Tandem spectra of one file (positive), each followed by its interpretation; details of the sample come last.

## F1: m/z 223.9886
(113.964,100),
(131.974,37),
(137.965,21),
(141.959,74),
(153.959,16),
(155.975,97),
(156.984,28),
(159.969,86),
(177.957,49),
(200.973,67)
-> Likely inorganic or metal-containing ion. Retention time: 2.3 min.

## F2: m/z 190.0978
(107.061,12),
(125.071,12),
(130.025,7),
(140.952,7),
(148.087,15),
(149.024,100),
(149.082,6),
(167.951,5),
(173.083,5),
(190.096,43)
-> Best ion formula, uncertain: C10H12N3O+. This scan alone may not settle the call. Much of the strong signal is not assigned to this ion. Retention time: 2.3 min.

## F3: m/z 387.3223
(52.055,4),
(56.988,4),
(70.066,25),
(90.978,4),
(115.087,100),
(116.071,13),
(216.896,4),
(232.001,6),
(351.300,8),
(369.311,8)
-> Likely 3-hydroxyhexadecanoyl ornithine, CCCCCCCCCCCCCC(O)CC(=O)NC(CCCN)C(=O)O or a close isomer (C21H42N2O4, [M+H]+). Retention time: 2.4 min.
Candidates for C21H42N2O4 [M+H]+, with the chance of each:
3-hydroxyhexadecanoyl ornithine, CCCCCCCCCCCCCC(O)CC(=O)NC(CCCN)C(=O)O, p=28%
none of these, p=72%
Peaks:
70.066: C4H8N+
115.087: C5H11N2O+
116.071: C5H10NO2+

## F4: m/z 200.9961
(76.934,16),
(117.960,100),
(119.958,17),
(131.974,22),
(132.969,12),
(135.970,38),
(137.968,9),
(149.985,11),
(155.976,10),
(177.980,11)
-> Likely inorganic or metal-containing ion. Retention time: 2.4 min.

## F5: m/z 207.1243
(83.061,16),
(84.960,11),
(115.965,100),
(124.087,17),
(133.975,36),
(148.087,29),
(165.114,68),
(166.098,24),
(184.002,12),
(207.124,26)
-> The ion is C10H15N4O+. Another ion of the same compound would help confirm this. Retention time: 2.4 min.

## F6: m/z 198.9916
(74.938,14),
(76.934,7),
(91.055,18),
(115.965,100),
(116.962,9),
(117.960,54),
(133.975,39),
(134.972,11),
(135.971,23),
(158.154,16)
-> Likely inorganic or metal-containing ion. Retention time: 2.4 min.

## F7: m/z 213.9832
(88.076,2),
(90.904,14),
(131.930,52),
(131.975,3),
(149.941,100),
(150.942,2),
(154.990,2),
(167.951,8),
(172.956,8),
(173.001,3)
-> Likely inorganic or metal-containing ion. Retention time: 2.4 min.

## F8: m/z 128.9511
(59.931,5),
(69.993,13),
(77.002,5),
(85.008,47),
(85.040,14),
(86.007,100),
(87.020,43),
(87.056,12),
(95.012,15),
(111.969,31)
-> No confident match or formula. Retention time: 2.4 min.

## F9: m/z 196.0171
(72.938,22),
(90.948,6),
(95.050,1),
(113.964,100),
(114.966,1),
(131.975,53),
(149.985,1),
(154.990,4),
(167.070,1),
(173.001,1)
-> Likely inorganic or metal-containing ion. Retention time: 2.5 min.

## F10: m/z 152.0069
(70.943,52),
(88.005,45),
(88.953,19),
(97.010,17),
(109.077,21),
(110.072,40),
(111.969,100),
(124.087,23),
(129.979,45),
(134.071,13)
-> Not annotated. Retention time: 2.5 min.

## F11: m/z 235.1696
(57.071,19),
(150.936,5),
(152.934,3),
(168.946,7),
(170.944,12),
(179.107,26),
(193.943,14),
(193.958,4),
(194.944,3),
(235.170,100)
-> Tentatively 3,5-Ditert-butyl-4-hydroxybenzaldehyde, CC(C)(C)c1cc(C=O)cc(C(C)(C)C)c1O (C15H22O2, [M+H]+). Retention time: 2.5 min.

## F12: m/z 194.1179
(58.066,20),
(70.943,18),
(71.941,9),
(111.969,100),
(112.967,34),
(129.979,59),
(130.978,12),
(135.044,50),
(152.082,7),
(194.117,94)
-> Ion C11H16NO2+, likely [M]+ of C11H16NO2; structure open. Much of the strong signal is not assigned to this ion. Retention time: 2.6 min.

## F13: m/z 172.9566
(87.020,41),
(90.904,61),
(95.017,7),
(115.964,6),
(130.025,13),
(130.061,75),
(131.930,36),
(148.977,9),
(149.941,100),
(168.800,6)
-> Likely inorganic or metal-containing ion. Retention time: 2.6 min.

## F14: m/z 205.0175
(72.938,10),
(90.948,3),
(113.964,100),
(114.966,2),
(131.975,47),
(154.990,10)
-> Likely inorganic or metal-containing ion. Retention time: 2.6 min.

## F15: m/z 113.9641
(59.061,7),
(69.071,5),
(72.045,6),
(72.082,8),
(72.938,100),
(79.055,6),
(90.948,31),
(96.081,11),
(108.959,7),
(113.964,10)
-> Likely iron adduct ion: FeC2H4NO+. Retention time: 2.6 min.

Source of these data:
Acquired on: Q Exactive
Method: C18 RP UHPLC, Q Exactive, positive mode
Run type: blank
Data set: Lab Serum Samples 11122019
